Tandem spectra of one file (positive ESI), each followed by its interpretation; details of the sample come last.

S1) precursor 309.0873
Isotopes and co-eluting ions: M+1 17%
* 81.0705: 4
* 84.0816: 3
* 99.0446: 13 <C5H7O2+>
* 115.0395: 3
* 145.0496: 4
* 159.0655: 4
* 180.0810: 13 <C13H10N+>
* 205.0765: 14 <C14H9N2+>
* 206.0842: 56 <C14H10N2+•>
* 207.0923: 13 <C14H11N2+>
* 217.0759: 7
* 232.0634: 4
* 234.0794: 8
* 235.0872: 14 <C15H11N2O+>
* 263.0817: 100
* 264.0859: 6
* 281.0927: 4 <C16H13N2O3+>
* 304.8660: 4
Annotation: Composition C17H13N2O4+; not identified further. Elutes at 6.2 min. Collision energy 55.

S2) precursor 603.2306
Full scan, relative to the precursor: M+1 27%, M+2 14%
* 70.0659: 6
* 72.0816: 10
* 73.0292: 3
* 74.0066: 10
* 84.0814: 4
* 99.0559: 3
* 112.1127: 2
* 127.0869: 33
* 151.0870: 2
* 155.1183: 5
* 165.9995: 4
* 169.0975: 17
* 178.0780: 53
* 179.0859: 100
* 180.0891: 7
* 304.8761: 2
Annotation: Low-mass fragments fit 127.0869 C6H11N2O+, 72.0816 C4H10N+, 70.0659 C4H8N+. Formula candidates: C28H35N4O11+ 0.08. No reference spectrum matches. Elutes at 6.1 min. Collision energy 55.

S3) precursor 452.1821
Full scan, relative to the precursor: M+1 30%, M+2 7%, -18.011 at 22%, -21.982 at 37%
* 70.0659: 12 <C4H8N+>
* 149.0714: 3
* 167.0819: 2
* 178.0780: 49 <C14H10+•>
* 179.0859: 100 <C14H11+>
* 180.0891: 7
* 184.1085: 5 <C8H14N3O2+>
* 304.8707: 3
Annotation: Tentative composition C24H26N3O6+. Elutes at 6.3 min. Collision energy 55.

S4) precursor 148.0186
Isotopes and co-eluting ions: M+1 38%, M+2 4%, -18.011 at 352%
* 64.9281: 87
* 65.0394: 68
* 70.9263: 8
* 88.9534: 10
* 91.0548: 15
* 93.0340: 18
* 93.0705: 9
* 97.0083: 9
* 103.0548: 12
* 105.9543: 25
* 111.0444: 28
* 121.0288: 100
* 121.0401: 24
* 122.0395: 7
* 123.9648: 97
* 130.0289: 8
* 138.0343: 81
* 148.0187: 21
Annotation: Low-mass fragments fit 65.0394 C5H5+. Formula: undetermined. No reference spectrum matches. Elutes at 6.3 min. Collision energy 55.

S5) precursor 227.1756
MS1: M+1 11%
* 68.0502: 5 <C4H6N+>
* 69.0706: 5 <C5H9+>
* 72.0452: 20 <C3H6NO+>
* 86.0606: 7 <C4H8NO+>
* 86.0971: 100 <C5H12N+>
* 97.0081: 12
* 98.0968: 7 <C6H12N+>
* 114.0918: 23 <C6H12NO+>
* 125.0028: 5
* 130.0654: 10
* 139.0183: 5
* 154.1594: 16 <C10H20N+>
* 160.0188: 7
* 176.0136: 29
* 182.0967: 10
* 182.1543: 16 <C11H20NO+>
* 194.0241: 7
* 204.0086: 23
Annotation: Ion C12H23N2O2+, likely [M+H]+ of C12H22N2O2; structure open. Class: Carboxylic acids and derivatives. Elutes at 6.2 min. Collision energy 55.
Ranked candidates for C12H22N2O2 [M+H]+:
- 0.13 Cyclo(L-leucyl-leucyl), CC(C)CC1NC(=O)C(CC(C)C)NC1=O
- 0.03 Cyclo-(Leu-Ile), CCC(C)C1N=C(O)C(CC(C)C)N=C1O
- 0.84 not listed

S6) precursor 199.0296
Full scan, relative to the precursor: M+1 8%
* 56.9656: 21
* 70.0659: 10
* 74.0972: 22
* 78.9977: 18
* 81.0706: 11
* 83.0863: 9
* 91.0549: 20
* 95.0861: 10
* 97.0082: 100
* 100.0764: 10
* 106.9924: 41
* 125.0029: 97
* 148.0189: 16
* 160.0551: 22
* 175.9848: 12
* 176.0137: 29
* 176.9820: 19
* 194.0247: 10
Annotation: Formula: undetermined. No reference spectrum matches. Elutes at 6.2 min. Collision energy 55.

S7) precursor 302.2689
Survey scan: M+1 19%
* 55.0551: 33 <C4H7+>
* 56.0502: 35 <C3H6N+>
* 56.9657: 41
* 67.0551: 59 <C5H7+>
* 69.0707: 48 <C5H9+>
* 70.0659: 42 <C4H8N+>
* 79.0551: 51 <C6H7+>
* 81.0706: 84 <C6H9+>
* 84.0815: 37 <C5H10N+>
* 86.0971: 36 <C5H12N+>
* 95.0861: 42 <C7H11+>
* 99.0448: 47 <C5H7O2+>
* 105.0702: 37 <C8H9+>
* 110.0718: 43
* 120.0811: 35 <C8H10N+>
* 179.0860: 53
* 203.0577: 100
* 203.0694: 42
Annotation: Tentative composition C17H36NO3+. Elutes at 6.3 min. Collision energy 55.

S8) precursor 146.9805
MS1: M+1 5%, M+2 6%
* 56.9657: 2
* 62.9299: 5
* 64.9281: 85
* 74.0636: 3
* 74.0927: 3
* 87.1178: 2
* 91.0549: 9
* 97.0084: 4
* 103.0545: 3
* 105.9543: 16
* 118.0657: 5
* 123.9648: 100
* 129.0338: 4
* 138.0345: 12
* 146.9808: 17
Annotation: Reads as inorganic or metal-containing ion. Elutes at 6.3 min. Collision energy 55.

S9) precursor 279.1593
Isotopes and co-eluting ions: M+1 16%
* 56.9656: 7
* 57.0708: 9 <C4H9+>
* 63.0534: 4
* 70.9181: 4
* 71.0460: 5
* 77.0855: 4
* 84.9603: 16
* 108.9129: 3
* 116.9544: 3
* 121.0288: 12 <C7H5O2+>
* 136.0765: 4
* 149.0236: 100 <C8H5O3+>
* 149.1497: 3
* 150.0272: 7
* 168.1360: 3
* 178.0787: 7
* 179.0859: 14 <C14H11+>
* 208.1963: 8
Annotation: Ion C16H23O4+, likely [M+H]+ of C16H22O4; structure open. Elutes at 6.1 min. Collision energy 55.
Ranked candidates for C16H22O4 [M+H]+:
- 0.39 Dibutyl phthalate, CCCCOC(=O)c1ccccc1C(=O)OCCCC
- 0.16 Diisobutyl phthalate, CC(C)COC(=O)c1ccccc1C(=O)OCC(C)C
- 0.04 Butyl isobutyl phthalate, CCCCOC(=O)c1ccccc1C(=O)OCC(C)C
- 0.04 Octyl hydrogen phthalate, CCCCCCCCOC(=O)c1ccccc1C(=O)O
- 0.04 2-Methyl butyl propyl phthalate, CCCOC(=O)c1ccccc1C(=O)OCC(C)CC
- 0.33 not listed

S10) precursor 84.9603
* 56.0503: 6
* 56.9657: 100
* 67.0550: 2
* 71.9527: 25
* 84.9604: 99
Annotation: Reads as inorganic or metal-containing ion. Elutes at 6.3 min. Collision energy 55.

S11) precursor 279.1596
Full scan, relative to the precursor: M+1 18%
* 56.9657: 3
* 57.0708: 8 <C4H9+>
* 84.9604: 23
* 102.9707: 5
* 106.9988: 4
* 121.0286: 8 <C7H5O2+>
* 130.0653: 5
* 149.0236: 100 <C8H5O3+>
* 178.0786: 6
* 179.0855: 7 <C14H11+>
* 217.1162: 4
Annotation: [M+H]+ of C16H22O4; a weak lead is Dibutyl phthalate, CCCCOC(=O)c1ccccc1C(=O)OCCCC or something close to it. Elutes at 6.3 min. Collision energy 55.
Ranked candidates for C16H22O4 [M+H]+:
- 0.53 Dibutyl phthalate, CCCCOC(=O)c1ccccc1C(=O)OCCCC
- 0.16 O=C1CCC2(CC1)OOC1(O2)C2CC3CC(C2)CC1C3
- 0.11 Diisobutyl phthalate, CC(C)COC(=O)c1ccccc1C(=O)OCC(C)C
- 0.04 Octyl hydrogen phthalate, CCCCCCCCOC(=O)c1ccccc1C(=O)O
- 0.16 not listed

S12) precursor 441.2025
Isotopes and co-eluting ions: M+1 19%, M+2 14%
* 55.0187: 9 <C3H3O+>
* 56.0140: 4 <C2H2NO+>
* 60.0816: 4 <C3H10N+>
* 70.0295: 75 <C3H4NO+>
* 70.0659: 10 <C4H8N+>
* 81.0705: 4
* 84.0814: 8 <C5H10N+>
* 86.0971: 6 <C5H12N+>
* 98.0243: 33 <C4H4NO2+>
* 99.0447: 73 <C5H7O2+>
* 116.0346: 27 <C4H6NO3+>
* 130.0654: 5 <C9H8N+>
* 142.0501: 100 <C6H8NO3+>
* 178.0780: 28 <C14H10+•>
* 179.0860: 54 <C14H11+>
* 180.0892: 6
* 206.9300: 4
* 304.8748: 4
Annotation: Tentative composition C24H29N2O6+. Elutes at 6.1 min. Collision energy 55.
Ranked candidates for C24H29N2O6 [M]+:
- 0.15 C[N+](C)(C)CCOC(=O)CCNC(=O)OC(=O)OCC1c2ccccc2-c2ccccc21 (in silico)
- 0.85 not listed

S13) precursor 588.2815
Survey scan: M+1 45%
* 70.0660: 9 <C4H8N+>
* 71.1009: 2
* 84.0816: 4
* 86.0971: 2
* 95.0612: 3
* 110.0717: 16 <C5H8N3+>
* 120.0813: 3
* 178.0780: 45 <C14H10+•>
* 178.1343: 4 <C10H16N3+>
* 179.0859: 100 <C14H11+>
* 180.0891: 9
* 288.1494: 3
* 378.9833: 2
* 505.0764: 2
* 538.5869: 2
* 583.1495: 2
Annotation: Tentative composition C32H38N5O6+. Elutes at 6.2 min. Collision energy 55.

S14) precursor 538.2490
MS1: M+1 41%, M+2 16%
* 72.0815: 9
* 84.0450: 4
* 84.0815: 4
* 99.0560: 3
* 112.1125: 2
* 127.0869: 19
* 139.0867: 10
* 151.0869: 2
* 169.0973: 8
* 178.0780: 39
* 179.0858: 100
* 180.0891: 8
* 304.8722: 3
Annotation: Low-mass fragments fit 127.0869 C6H11N2O+, 72.0815 C4H10N+. Formula: undetermined. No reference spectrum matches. Elutes at 6.1 min. Collision energy 55.

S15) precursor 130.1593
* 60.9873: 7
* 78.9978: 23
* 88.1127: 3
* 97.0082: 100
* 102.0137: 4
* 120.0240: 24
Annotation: Tentative composition C8H20N+. Much of the strong signal is not assigned to this ion. The spectrum may be mixed. Elutes at 6.1 min. Collision energy 55.

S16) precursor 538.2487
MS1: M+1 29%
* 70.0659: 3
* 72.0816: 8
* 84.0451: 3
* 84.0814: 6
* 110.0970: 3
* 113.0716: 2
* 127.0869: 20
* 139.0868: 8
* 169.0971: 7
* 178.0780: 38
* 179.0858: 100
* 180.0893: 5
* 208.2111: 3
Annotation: Low-mass fragments fit 139.0868 C7H11N2O+, 127.0869 C6H11N2O+, 84.0814 C5H10N+, 72.0816 C4H10N+. Formula: undetermined. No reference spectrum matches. Elutes at 6.3 min. Collision energy 55.

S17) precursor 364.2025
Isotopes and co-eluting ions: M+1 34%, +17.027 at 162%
* 63.0847: 3
* 70.0659: 4 <C4H8N+>
* 71.0440: 3
* 81.0706: 4
* 84.0814: 17 <C5H10N+>
* 86.0971: 2
* 91.0549: 3
* 98.0971: 16 <C6H12N+>
* 99.0448: 4
* 102.0918: 4
* 130.0653: 5 <C9H8N+>
* 178.0779: 37 <C14H10+•>
* 179.0859: 100 <C14H11+>
* 180.0891: 9
* 202.1077: 4
* 202.8721: 6
* 202.8843: 7
* 304.8739: 11
Annotation: Tentative composition C22H26N3O2+. Elutes at 6.3 min. Collision energy 55.

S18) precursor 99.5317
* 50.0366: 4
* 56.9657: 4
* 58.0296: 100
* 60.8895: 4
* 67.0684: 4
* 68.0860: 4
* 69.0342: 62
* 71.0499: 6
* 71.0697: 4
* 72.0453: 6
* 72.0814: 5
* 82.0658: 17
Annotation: Formula: undetermined. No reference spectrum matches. The spectrum may be mixed. Elutes at 6.2 min. Collision energy 55.

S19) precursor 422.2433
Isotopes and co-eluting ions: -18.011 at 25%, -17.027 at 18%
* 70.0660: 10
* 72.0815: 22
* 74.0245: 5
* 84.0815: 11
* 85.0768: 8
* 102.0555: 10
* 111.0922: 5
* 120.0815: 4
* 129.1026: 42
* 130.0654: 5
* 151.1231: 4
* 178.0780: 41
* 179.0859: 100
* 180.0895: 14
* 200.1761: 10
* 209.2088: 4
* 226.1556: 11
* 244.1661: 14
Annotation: Low-mass fragments fit 130.0654 C9H8N+, 129.1026 C6H13N2O+, 111.0922 C6H11N2+, 102.0555 C4H8NO2+, 85.0768 C4H9N2+, 84.0815 C5H10N+, 74.0245 C2H4NO2+, 72.0815 C4H10N+, 70.0660 C4H8N+. Formula candidates: C25H32N3O3+ 0.09. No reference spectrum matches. Elutes at 6.2 min. Collision energy 55.

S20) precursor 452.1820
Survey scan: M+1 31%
* 70.0659: 8 <C4H8N+>
* 73.0293: 2
* 84.0816: 3
* 91.0550: 2
* 178.0780: 60 <C14H10+•>
* 179.0860: 100 <C14H11+>
* 180.0891: 11
* 184.1083: 3
* 304.8745: 11
Annotation: Tentative composition C24H26N3O6+. Elutes at 6.1 min. Collision energy 55.

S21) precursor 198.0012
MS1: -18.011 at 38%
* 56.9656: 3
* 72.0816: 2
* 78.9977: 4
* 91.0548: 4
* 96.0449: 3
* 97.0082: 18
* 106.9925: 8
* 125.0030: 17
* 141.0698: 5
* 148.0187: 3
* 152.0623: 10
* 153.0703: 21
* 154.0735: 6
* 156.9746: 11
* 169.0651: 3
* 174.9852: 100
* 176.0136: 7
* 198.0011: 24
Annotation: Probably not a sample metabolite as such: calcium adduct ion, CaC5H8N3OS+. Elutes at 6.3 min. Collision energy 55.

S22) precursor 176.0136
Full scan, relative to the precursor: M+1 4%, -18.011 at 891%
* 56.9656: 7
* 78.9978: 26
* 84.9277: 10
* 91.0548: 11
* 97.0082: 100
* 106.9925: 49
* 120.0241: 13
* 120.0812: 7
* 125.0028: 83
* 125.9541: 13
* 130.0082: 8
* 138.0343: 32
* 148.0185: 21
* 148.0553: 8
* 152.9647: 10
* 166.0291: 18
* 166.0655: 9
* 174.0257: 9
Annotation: Tentative composition C12H2NO+. Possibly formed in the source. Elutes at 6.2 min. Collision energy 55.

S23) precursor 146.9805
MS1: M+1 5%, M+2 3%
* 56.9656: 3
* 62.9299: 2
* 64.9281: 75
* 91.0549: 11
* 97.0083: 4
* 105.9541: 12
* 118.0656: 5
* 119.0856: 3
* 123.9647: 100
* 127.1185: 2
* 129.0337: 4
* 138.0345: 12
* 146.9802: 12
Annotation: Reads as inorganic or metal-containing ion. Elutes at 6.1 min. Collision energy 55.

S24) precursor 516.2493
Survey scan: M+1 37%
* 70.0658: 6 <C4H8N+>
* 84.0815: 27 <C5H10N+>
* 99.0447: 3
* 120.0812: 29 <C8H10N+>
* 121.0842: 2
* 130.0864: 4 <C6H12NO2+>
* 145.0495: 2
* 178.0780: 44 <C14H10+•>
* 179.0859: 100 <C14H11+>
* 180.0892: 9
Annotation: [M+H]+ of C30H33N3O5; a weak lead is CNCCCC(NC(=O)C(Cc1ccccc1)NC(=O)OCC1c2ccccc2-c2ccccc21)C(=O)O or something close to it. Elutes at 6.2 min. Collision energy 55.

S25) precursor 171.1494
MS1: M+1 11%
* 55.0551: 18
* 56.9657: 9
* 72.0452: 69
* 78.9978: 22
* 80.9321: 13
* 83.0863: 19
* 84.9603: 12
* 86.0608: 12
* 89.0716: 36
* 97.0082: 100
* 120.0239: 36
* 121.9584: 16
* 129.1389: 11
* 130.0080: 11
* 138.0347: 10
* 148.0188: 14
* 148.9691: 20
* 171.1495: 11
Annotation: Ion C9H19N2O+, likely [M+H]+ of C9H18N2O; structure open. Much of the strong signal is not assigned to this ion. Elutes at 6.2 min. Collision energy 55.

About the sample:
Species: Bacteroides fragilis
Instrument: Thermo Q-Exactive HF
Material: microbial cells
Treatment: 13C-labelled inulin tracer
Strain: ATCC 25285
Method: Fmoc-derivatization-LC-HRMS
Time: 24 h
Run details: sample source: Bacteroides fragilis cells
Data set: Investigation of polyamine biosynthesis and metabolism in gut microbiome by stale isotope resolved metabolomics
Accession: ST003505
